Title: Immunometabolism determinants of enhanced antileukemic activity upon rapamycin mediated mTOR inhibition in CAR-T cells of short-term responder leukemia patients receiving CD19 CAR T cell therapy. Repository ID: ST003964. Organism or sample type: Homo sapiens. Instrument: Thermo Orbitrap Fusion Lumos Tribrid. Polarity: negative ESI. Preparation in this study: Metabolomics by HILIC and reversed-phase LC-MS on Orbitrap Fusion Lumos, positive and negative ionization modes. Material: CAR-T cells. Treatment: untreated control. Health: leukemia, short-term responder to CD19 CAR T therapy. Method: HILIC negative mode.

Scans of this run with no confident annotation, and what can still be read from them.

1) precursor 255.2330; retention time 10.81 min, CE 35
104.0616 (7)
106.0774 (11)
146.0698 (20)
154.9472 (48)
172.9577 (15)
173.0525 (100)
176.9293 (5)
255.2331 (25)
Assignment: Composition C16H31O2-; not identified further. This scan alone may not settle the call. Some main peaks are unassigned, so the spectrum may be mixed. The spectrum may be mixed.

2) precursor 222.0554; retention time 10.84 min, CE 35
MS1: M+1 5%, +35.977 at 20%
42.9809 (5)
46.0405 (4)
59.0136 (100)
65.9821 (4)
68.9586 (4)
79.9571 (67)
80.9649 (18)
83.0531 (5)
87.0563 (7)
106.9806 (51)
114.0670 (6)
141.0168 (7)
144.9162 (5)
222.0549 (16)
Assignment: Ranked ion formulas (unconfirmed): C6H12N3O4S- (score 0.61, explains 75%). The first would be C6H13N3O4S as [M-H]-. If C6H12N3O4S-: assigned ions: 114.0670 C4H8N3O-, 106.9806 C2H3O3S-, 87.0563 C3H7N2O-, 80.9649 HO3S-, 59.0136 C2H3O2-.

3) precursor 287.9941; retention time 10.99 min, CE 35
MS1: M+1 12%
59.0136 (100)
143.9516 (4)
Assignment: Ranked ion formulas (unconfirmed): C8H8N3O5P2- (score 0.29, explains 100%). By mass alone: 59.0136 C2H3O2-.

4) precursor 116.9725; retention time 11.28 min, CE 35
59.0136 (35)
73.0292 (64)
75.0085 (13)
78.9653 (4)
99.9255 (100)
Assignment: Unknown. The spectrum may be mixed.

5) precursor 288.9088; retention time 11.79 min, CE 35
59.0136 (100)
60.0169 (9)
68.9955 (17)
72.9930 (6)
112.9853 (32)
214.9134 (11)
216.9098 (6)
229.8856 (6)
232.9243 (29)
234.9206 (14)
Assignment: By mass alone: 72.9930 C2HO3-, 59.0136 C2H3O2-.

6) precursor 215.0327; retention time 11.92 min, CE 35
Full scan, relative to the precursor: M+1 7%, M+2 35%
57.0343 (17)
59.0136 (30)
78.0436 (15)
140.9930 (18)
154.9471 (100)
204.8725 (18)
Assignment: Best ion formula, uncertain: C6H12ClO6-. This ion alone may not settle the call. Some main peaks are unassigned, so the spectrum may be mixed.

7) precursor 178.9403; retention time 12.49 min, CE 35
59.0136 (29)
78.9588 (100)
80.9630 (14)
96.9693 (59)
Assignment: Likely inorganic or metal-containing ion. The spectrum may be mixed.

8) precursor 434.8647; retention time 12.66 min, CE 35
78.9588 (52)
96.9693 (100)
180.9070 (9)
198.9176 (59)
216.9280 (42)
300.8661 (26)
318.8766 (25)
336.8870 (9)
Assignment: Likely inorganic or metal-containing ion.

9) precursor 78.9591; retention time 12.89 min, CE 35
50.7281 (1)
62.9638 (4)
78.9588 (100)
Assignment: Composition O3P-; not identified further. May be an in-source fragment.

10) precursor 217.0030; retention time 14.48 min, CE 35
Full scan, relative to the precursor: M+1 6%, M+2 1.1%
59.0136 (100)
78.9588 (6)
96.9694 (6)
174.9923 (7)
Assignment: Ranked ion formulas (unconfirmed): C4H11O6P2- (score 0.23, explains 100%). By mass alone: 59.0136 C2H3O2-.

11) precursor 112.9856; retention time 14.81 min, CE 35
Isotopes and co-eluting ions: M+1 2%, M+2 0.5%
68.9955 (100) CF3- loss of CO2
Assignment: [M-H]- of C2HF3O2, probably Trifluoroacetic acid, O=C(O)C(F)(F)F. Likely class: Carboxylic acids and derivatives.
Possible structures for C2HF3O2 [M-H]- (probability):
Trifluoroacetic acid, O=C(O)C(F)(F)F (76%)
not listed (24%)

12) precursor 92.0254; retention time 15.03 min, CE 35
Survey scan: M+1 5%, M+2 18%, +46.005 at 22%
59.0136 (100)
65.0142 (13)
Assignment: C4H2N3-; most likely C4H3N3 as [M-H]-. No structure assigned. Some main peaks are unassigned, so the spectrum may be mixed.

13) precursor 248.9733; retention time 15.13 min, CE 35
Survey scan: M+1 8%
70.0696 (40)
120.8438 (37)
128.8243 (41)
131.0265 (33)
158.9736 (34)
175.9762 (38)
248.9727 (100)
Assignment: Likely inorganic or metal-containing ion.

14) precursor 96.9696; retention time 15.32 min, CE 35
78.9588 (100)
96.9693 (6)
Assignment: Likely inorganic or metal-containing ion.

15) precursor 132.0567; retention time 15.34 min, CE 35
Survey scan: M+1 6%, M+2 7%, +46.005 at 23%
40.0189 (62) C2H2N- loss of C5H4N2
41.0142 (18)
41.9982 (51)
50.0033 (15) C3N- loss of C4H6N2
59.0136 (33)
64.0064 (44) C3N2-•
64.0190 (18) C4H2N- loss of C3H4N2
65.0142 (100) C3HN2- loss of C4H5N
65.9983 (39)
81.0456 (13)
91.0299 (31) C5H3N2- loss of C2H3N
92.0139 (19)
92.0252 (18) C4H2N3- loss of C3H4
107.0248 (47)
Assignment: C7H6N3-; most likely C7H7N3 as [M-H]-. No structure assigned.

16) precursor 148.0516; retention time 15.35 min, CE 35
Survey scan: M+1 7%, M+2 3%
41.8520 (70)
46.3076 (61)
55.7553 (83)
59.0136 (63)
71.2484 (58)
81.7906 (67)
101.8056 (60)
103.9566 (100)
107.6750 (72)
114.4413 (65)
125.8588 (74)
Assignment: Composition C7H6N3O-; not identified further. This scan alone may not settle the call. Some main peaks are unassigned, so the spectrum may be mixed.
